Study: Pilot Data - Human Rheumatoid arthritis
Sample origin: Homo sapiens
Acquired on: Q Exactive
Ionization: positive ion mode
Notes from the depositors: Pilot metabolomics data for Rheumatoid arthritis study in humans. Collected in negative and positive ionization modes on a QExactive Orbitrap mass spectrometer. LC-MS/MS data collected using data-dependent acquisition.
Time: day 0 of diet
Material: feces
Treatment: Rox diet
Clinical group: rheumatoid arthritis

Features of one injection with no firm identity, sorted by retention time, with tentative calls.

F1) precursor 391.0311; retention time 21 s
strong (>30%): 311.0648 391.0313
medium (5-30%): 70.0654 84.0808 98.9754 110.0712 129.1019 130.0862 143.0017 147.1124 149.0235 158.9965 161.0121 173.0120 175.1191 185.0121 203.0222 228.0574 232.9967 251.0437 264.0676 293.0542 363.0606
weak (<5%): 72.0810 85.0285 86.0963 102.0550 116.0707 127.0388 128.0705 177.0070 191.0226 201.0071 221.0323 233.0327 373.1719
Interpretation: Formula candidates: C10H13N6O7P2+, score 0.13. Neutral losses: HPO3 to 311.0648, H3PO4 to 293.0542. By mass alone: 147.1124 C6H15N2O2+, 130.0862 C6H12NO2+, 129.1019 C6H13N2O+, 128.0705 C6H10NO2+, 127.0388 C6H7O3+, 116.0707 C5H10NO2+, 110.0712 C5H8N3+, 102.0550 C4H8NO2+, 86.0963 C5H12N+, 85.0285 C4H5O2+, 84.0808 C5H10N+, 72.0810 C4H10N+, 70.0654 C4H8N+.

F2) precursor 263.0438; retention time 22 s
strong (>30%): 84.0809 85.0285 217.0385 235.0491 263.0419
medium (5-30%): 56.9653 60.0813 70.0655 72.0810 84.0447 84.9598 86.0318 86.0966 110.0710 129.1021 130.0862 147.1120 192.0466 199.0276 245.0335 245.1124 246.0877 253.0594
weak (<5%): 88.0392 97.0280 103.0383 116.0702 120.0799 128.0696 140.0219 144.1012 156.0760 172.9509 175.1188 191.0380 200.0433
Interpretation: Neutral losses: H2O to 245.0335, CO to 235.0491, CH2O2 to 217.0385, CH2O2 + H2O to 199.0276. By mass alone: 130.0862 C6H12NO2+, 110.0710 C5H8N3+, 85.0285 C4H5O2+, 84.0809 C5H10N+, 84.0447 C4H6NO+, 72.0810 C4H10N+, 70.0655 C4H8N+, 60.0813 C3H10N+.

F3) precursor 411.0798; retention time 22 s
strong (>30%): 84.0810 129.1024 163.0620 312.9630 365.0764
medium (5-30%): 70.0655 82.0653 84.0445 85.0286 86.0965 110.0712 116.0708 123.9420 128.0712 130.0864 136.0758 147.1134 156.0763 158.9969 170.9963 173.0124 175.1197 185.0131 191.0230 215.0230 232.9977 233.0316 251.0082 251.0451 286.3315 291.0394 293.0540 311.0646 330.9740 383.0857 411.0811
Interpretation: Neutral losses: CO to 383.0857. By mass alone: 156.0763 C6H10N3O2+, 147.1134 C6H15N2O2+, 136.0758 C8H10NO+, 130.0864 C6H12NO2+, 129.1024 C6H13N2O+, 128.0712 C6H10NO2+, 116.0708 C5H10NO2+, 110.0712 C5H8N3+, 86.0965 C5H12N+, 85.0286 C4H5O2+, 84.0810 C5H10N+, 84.0445 C4H6NO+, 82.0653 C5H8N+, 70.0655 C4H8N+.

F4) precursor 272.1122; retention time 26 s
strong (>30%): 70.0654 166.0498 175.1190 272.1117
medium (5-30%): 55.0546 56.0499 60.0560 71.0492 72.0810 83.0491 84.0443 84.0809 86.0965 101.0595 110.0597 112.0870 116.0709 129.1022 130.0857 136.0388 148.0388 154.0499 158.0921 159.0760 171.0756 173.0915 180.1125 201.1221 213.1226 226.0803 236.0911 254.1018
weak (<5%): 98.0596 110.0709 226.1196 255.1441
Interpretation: C12H18NO6+; most likely C12H17NO6 as [M+H]+. No structure assigned. Confidence 0.90.
Fragment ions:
272.1117 C12H18NO6+ precursor
254.1018 C12H16NO5+ (H2O lost)
236.0911 C12H14NO4+ (2 H2O lost)
166.0498 C8H8NO3+
154.0499 C7H8NO3+
148.0388 C8H6NO2+
136.0388 C7H6NO2+
130.0857 C6H12NO2+
116.0709 C5H10NO2+
110.0597 C6H8NO+
101.0595 C5H9O2+
98.0596 C5H8NO+
86.0965 C5H12N+
84.0809 C5H10N+
84.0443 C4H6NO+
83.0491 C5H7O+
72.0810 C4H10N+
71.0492 C4H7O+
70.0654 C4H8N+
56.0499 C3H6N+
55.0546 C4H7+

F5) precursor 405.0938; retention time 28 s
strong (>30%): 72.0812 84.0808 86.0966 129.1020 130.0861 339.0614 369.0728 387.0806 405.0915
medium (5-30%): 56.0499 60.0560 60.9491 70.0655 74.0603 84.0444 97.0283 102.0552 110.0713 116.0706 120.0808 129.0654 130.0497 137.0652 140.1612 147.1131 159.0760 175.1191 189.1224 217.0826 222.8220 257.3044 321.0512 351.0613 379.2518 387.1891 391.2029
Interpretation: Formula candidates: C18H17N2O9+, score 0.29. Neutral losses: 2 H2O to 369.0728, 3 H2O to 351.0613. By mass alone: 159.0760 C6H11N2O3+, 147.1131 C6H15N2O2+, 130.0861 C6H12NO2+, 130.0497 C5H8NO3+, 129.1020 C6H13N2O+, 129.0654 C5H9N2O2+, 120.0808 C8H10N+, 116.0706 C5H10NO2+, 110.0713 C5H8N3+, 102.0552 C4H8NO2+, 97.0283 C5H5O2+, 86.0966 C5H12N+, 84.0808 C5H10N+, 84.0444 C4H6NO+, 74.0603 C3H8NO+, 72.0812 C4H10N+, 70.0655 C4H8N+, 56.0499 C3H6N+.

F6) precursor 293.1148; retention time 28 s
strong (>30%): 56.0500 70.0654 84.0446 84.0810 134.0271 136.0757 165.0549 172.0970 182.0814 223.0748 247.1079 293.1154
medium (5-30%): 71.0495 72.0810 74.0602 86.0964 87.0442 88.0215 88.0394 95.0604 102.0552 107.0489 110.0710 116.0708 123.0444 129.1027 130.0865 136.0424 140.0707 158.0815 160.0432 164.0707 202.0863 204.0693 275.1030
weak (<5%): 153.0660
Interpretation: By mass alone: 172.0970 C8H14NO3+, 158.0815 C7H12NO3+, 140.0707 C7H10NO2+, 136.0757 C8H10NO+, 130.0865 C6H12NO2+, 129.1027 C6H13N2O+, 123.0444 C7H7O2+, 116.0708 C5H10NO2+, 110.0710 C5H8N3+, 107.0489 C7H7O+, 102.0552 C4H8NO2+, 95.0604 C5H7N2+, 88.0394 C3H6NO2+, 87.0442 C4H7O2+, 86.0964 C5H12N+, 84.0810 C5H10N+, 84.0446 C4H6NO+, 74.0602 C3H8NO+, 72.0810 C4H10N+, 71.0495 C4H7O+, 70.0654 C4H8N+, 56.0500 C3H6N+.

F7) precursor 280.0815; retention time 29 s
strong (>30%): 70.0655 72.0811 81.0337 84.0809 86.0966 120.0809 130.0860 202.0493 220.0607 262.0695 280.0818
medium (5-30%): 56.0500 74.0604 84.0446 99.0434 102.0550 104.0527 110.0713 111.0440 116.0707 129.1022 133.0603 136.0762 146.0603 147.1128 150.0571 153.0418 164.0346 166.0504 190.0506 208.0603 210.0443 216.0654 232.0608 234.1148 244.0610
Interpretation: Best ion formula, uncertain: C13H14NO6+. Confidence 0.68.
Fragment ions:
280.0818 C13H14NO6+ precursor
244.0610 C13H10NO4+ (2 H2O lost)
232.0608 C12H10NO4+ (CH4O2 lost)
220.0607 C11H10NO4+ (C2H4O2 lost)
216.0654 C12H10NO3+ (CH2O2 + H2O lost)
208.0603 C10H10NO4+ (C3H4O2 lost)
202.0493 C11H8NO3+ (C2H6O3 lost)
190.0506 C10H8NO3+ (C3H6O3 lost)
166.0504 C8H8NO3+
164.0346 C8H6NO3+
153.0418 C7H7NO3+•
146.0603 C9H8NO+
136.0762 C8H10NO+
120.0809 C8H10N+
116.0707 C5H10NO2+
111.0440 C6H7O2+
102.0550 C4H8NO2+
99.0434 C5H7O2+
84.0809 C5H10N+
84.0446 C4H6NO+
81.0337 C5H5O+
74.0604 C3H8NO+
70.0655 C4H8N+
56.0500 C3H6N+

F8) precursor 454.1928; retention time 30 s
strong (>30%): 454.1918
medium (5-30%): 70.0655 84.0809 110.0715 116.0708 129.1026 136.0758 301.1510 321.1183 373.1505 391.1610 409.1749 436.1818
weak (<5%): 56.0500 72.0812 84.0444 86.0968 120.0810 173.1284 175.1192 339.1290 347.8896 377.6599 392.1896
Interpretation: Best ion formula, uncertain: C19H28N5O8+. Confidence 0.53.
Fragment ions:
454.1918 C19H28N5O8+ precursor
436.1818 C19H26N5O7+ (H2O lost)
391.1610 C18H23N4O6+ (CH5NO2 lost)
373.1505 C18H21N4O5+ (CH7NO3 lost)
339.1290 C14H19N4O6+
321.1183 C14H17N4O5+
301.1510 C12H21N4O5+
175.1192 C6H15N4O2+
173.1284 C8H17N2O2+
136.0758 C8H10NO+
129.1026 C6H13N2O+
120.0810 C8H10N+
116.0708 C5H10NO2+
110.0715 C5H8N3+
86.0968 C5H12N+
84.0809 C5H10N+
84.0444 C4H6NO+
72.0812 C4H10N+
70.0655 C4H8N+
56.0500 C3H6N+
